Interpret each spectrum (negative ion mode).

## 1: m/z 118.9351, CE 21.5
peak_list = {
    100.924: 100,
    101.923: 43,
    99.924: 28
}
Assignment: Likely inorganic or metal-containing ion. A better scan would help confirm this. The spectrum may be mixed. RT = 240 s

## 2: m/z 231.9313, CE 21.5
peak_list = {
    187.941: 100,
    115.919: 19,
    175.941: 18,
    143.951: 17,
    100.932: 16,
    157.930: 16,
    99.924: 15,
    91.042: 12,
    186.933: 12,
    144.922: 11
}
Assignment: Likely inorganic or metal-containing ion. The spectrum may be mixed. RT = 237 s

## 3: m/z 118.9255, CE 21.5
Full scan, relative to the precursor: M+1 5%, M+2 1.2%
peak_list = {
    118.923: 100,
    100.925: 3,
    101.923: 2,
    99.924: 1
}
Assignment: Likely inorganic or metal-containing ion. RT = 236 s

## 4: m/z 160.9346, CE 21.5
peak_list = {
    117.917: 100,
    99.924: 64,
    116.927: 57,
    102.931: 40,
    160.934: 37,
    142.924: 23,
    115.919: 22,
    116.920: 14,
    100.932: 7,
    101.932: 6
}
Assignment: Likely inorganic or metal-containing ion. The spectrum may be mixed. RT = 241 s

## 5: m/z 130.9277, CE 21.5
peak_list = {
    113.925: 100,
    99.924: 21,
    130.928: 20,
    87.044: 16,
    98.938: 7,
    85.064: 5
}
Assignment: Likely inorganic or metal-containing ion. RT = 236 s

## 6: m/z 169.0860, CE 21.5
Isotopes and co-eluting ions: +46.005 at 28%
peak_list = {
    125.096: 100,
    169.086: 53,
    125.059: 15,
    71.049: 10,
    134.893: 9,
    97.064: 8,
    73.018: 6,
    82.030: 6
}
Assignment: Losses from the precursor: CO2 to 125.096. RT = 242 s

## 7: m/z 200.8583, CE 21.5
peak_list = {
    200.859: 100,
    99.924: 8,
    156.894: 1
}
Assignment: Likely inorganic or metal-containing ion. A better scan would help confirm this. RT = 239 s

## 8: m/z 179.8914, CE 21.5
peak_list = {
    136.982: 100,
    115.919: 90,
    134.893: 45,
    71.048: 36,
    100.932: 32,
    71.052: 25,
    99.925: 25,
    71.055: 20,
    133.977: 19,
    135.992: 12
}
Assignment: Likely inorganic or metal-containing ion. RT = 242 s

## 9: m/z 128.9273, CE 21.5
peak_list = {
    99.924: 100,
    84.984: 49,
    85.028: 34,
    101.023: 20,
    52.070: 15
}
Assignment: Likely inorganic or metal-containing ion. A better scan would help confirm this. The spectrum may be mixed. RT = 242 s

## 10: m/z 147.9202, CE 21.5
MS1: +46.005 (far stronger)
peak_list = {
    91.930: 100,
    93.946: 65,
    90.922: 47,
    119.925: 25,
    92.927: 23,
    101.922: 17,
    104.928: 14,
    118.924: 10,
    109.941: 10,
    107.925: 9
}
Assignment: Likely inorganic or metal-containing ion. RT = 240 s

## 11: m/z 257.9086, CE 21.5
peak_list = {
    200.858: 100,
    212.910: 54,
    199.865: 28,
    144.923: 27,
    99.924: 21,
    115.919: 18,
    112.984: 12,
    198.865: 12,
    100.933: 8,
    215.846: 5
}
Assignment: Likely inorganic or metal-containing ion. RT = 241 s

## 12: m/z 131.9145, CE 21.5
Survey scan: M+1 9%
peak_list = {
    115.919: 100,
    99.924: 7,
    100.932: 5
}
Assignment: Likely inorganic or metal-containing ion. A better scan would help confirm this. RT = 235 s

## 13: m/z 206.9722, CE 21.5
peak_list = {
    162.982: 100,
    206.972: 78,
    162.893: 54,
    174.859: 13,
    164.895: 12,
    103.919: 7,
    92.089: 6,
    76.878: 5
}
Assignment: Likely inorganic or metal-containing ion. The spectrum may be mixed. RT = 237 s

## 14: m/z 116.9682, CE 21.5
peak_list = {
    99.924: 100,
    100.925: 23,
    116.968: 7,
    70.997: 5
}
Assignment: Likely inorganic or metal-containing ion. A better scan would help confirm this. The spectrum may be mixed. RT = 237 s

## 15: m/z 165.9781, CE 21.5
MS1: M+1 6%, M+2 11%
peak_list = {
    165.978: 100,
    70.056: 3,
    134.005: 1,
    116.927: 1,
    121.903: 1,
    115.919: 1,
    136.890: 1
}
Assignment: Likely inorganic or metal-containing ion. A better scan would help confirm this. RT = 238 s

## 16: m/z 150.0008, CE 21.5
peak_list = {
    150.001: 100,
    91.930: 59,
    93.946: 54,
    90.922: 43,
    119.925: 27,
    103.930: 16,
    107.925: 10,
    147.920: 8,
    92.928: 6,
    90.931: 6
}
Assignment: Likely inorganic or metal-containing ion. The spectrum may be mixed. RT = 240 s

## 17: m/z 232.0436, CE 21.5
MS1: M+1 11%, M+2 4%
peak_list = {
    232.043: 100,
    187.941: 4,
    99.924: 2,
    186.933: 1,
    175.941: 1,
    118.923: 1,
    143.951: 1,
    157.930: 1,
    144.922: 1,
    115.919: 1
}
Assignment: Likely inorganic or metal-containing ion. RT = 238 s

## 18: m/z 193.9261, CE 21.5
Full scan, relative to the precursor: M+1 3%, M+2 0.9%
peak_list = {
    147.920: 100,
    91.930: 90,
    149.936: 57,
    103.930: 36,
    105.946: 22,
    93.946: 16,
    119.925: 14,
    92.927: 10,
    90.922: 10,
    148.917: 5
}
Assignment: Likely inorganic or metal-containing ion. RT = 238 s

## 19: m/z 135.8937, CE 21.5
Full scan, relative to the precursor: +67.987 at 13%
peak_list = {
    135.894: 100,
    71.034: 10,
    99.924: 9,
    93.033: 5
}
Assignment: Likely inorganic or metal-containing ion. A better scan would help confirm this. RT = 235 s

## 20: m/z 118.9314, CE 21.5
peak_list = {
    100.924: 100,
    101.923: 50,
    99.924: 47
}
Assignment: Likely inorganic or metal-containing ion. The spectrum may be mixed. RT = 242 s

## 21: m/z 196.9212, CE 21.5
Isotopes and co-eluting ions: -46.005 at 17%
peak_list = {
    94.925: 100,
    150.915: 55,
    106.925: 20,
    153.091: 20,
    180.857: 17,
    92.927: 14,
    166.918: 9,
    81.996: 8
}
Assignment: Likely inorganic or metal-containing ion. RT = 238 s

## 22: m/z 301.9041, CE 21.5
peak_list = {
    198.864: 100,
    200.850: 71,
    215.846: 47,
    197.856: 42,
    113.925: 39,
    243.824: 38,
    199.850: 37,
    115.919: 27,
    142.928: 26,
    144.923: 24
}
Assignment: Likely inorganic or metal-containing ion. RT = 236 s

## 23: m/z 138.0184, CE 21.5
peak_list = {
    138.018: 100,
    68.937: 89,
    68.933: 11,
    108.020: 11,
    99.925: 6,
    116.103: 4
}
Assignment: Likely inorganic or metal-containing ion. RT = 237 s

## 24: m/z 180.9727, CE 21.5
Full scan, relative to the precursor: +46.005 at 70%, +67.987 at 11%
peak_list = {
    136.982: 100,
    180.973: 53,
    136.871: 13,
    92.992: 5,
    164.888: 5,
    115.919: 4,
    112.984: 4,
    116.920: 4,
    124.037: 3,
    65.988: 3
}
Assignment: Likely inorganic or metal-containing ion. RT = 238 s

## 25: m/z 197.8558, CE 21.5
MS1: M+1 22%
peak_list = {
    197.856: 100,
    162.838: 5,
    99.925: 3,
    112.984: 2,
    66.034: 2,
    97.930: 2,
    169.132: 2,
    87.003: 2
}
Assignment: Likely inorganic or metal-containing ion. RT = 239 s

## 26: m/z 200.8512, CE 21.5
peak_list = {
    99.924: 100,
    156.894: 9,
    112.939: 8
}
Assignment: Likely inorganic or metal-containing ion. A better scan would help confirm this. The spectrum may be mixed. RT = 235 s

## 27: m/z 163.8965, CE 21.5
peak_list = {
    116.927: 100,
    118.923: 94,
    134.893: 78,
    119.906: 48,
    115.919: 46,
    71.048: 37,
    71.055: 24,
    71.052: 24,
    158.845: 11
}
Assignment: Likely inorganic or metal-containing ion. RT = 239 s

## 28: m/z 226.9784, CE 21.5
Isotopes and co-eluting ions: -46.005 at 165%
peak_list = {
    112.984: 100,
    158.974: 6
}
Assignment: Likely inorganic or metal-containing ion. A better scan would help confirm this. RT = 240 s

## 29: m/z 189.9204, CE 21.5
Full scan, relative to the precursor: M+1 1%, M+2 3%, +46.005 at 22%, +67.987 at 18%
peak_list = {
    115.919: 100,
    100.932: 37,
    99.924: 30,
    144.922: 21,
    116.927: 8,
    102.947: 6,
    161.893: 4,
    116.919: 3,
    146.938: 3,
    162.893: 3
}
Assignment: Likely inorganic or metal-containing ion. RT = 241 s

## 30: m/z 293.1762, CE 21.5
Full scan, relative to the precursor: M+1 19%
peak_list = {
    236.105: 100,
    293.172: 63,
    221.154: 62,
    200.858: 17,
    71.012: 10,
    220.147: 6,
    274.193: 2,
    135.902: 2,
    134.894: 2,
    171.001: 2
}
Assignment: Ranked ion formulas (unconfirmed): C17H25O4- 0.89. RT = 235 s

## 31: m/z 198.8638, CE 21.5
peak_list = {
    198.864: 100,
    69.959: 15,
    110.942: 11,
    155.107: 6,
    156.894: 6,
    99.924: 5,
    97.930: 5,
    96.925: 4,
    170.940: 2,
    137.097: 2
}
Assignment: Likely inorganic or metal-containing ion. The spectrum may be mixed. RT = 238 s

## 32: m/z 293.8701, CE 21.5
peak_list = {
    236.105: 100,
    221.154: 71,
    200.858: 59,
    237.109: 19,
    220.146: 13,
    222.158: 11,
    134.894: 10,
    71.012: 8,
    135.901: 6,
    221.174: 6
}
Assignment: Likely inorganic or metal-containing ion. The spectrum may be mixed. RT = 235 s

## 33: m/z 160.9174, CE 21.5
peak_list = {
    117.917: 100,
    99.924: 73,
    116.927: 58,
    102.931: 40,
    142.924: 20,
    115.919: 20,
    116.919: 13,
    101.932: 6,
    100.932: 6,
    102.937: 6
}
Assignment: Likely inorganic or metal-containing ion. The spectrum may be mixed. RT = 242 s

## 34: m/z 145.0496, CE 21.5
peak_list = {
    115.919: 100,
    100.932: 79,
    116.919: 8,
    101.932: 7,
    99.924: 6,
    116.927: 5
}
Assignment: Likely inorganic or metal-containing ion. The spectrum may be mixed. RT = 240 s

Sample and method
Sample origin: Solanum lycopersicum
Mass spectrometer: Thermo Q Exactive Plus Orbitrap
Method: C30 reversed phase, negative mode
Strain: Moneymaker
Treatment: control (no waterlogging)
Extract: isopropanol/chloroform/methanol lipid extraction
Material: roots
Project: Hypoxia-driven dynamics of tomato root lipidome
